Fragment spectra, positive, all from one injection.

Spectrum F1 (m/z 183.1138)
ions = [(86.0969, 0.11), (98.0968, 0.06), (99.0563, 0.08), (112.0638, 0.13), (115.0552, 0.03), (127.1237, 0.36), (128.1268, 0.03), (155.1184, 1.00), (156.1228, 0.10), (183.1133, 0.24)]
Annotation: Likely formula C9H14N2O2 ([M+H]+, ion C9H15N2O2+). Estimated probability 0.78. RT 210 s.
Peak assignments: m/z 86.0969 C5H12N+ loss of C4H3NO2; m/z 98.0968 C6H12N+ loss of C3H3NO2; m/z 99.0563 C4H7N2O+ loss of C5H8O; m/z 127.1237 C7H15N2+ loss of C2O2; m/z 155.1184 C8H15N2O+ loss of CO; m/z 183.1133 C9H15N2O2+ precursor
Chance of each structure for C9H14N2O2 [M+H]+: Cyclo(dehydroala-Leu), C=C1NC(=O)C(CC(C)C)NC1=O (25%); Brevibactin B, CC=C1NC(=O)C(C(C)C)NC1=O (4%); other (71%)

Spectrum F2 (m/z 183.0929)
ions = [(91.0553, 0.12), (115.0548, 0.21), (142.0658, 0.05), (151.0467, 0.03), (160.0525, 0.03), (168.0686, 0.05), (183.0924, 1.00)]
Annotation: Likely Harman, Cc1nccc2c1[nH]c1ccccc12 (C12H10N2, [M+H]+). Estimated probability 0.86. RT 237 s.
Peak assignments: m/z 91.0553 C7H7+ loss of C5H4N2; m/z 115.0548 C9H7+ loss of C3H4N2; m/z 142.0658 C10H8N+ loss of C2H3N; m/z 183.0924 C12H11N2+ precursor
Chance of each structure for C12H10N2 [M+H]+: Harman, Cc1nccc2c1[nH]c1ccccc12 (86%); other (14%)

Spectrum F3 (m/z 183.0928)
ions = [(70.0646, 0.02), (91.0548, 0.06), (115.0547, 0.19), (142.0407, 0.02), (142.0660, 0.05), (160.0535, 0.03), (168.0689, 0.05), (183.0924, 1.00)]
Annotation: Likely Harman, Cc1nccc2c1[nH]c1ccccc12 (C12H10N2, [M+H]+). Likely class: Harmala alkaloids. Estimated probability 0.87. RT 238 s.
Peak assignments: m/z 91.0548 C7H7+ loss of C5H4N2; m/z 115.0547 C9H7+ loss of C3H4N2; m/z 142.0660 C10H8N+ loss of C2H3N; m/z 183.0924 C12H11N2+ precursor
Chance of each structure for C12H10N2 [M+H]+: Harman, Cc1nccc2c1[nH]c1ccccc12 (87%); other (13%)

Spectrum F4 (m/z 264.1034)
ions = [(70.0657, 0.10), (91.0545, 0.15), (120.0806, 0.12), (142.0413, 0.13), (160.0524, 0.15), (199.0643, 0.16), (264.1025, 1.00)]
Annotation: Ion formula probably C17H14NO2+. A better scan would help confirm this. Estimated probability 0.68. RT 261 s.
Peak assignments: m/z 91.0545 C7H7+; m/z 264.1025 C17H14NO2+ precursor

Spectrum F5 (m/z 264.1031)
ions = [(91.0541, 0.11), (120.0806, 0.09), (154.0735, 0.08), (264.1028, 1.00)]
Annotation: Ion formula probably C17H14NO2+. A better scan would help confirm this. RT 262 s.

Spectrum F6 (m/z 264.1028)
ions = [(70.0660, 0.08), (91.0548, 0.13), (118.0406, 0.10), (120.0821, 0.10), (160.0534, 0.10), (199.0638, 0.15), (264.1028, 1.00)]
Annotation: Ion formula probably C17H14NO2+. A better scan would help confirm this. Estimated probability 0.69. RT 263 s.
Peak assignments: m/z 91.0548 C7H7+; m/z 264.1028 C17H14NO2+ precursor

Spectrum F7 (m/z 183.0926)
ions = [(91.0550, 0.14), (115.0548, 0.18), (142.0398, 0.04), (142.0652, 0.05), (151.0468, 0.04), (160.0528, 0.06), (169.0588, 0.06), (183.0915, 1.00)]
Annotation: Tentatively Harman, Cc1nccc2c1[nH]c1ccccc12 or a related isomer (C12H10N2, [M+H]+). Estimated probability 0.62. RT 270 s.
Peak assignments: m/z 91.0550 C7H7+ loss of C5H4N2; m/z 115.0548 C9H7+ loss of C3H4N2; m/z 142.0652 C10H8N+ loss of C2H3N; m/z 183.0915 C12H11N2+ precursor
Chance of each structure for C12H10N2 [M+H]+: Harman, Cc1nccc2c1[nH]c1ccccc12 (34%); other (66%)

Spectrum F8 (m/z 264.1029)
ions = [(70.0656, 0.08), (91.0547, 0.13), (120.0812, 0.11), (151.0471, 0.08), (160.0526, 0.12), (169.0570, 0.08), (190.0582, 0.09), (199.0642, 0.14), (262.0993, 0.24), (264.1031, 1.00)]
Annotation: By mass alone: 91.0547 C7H7+, 70.0656 C4H8N+. RT 276 s.

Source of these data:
Source: Burkholderia
MS platform: impact
Extract: ethyl acetate
Time: 48 h
Strain: Burkholderia cenocepacia J2315
Medium: LB
Dataset: Burkholderia trimethoprim LB
Tags: Burkholderia, Trimethoprim
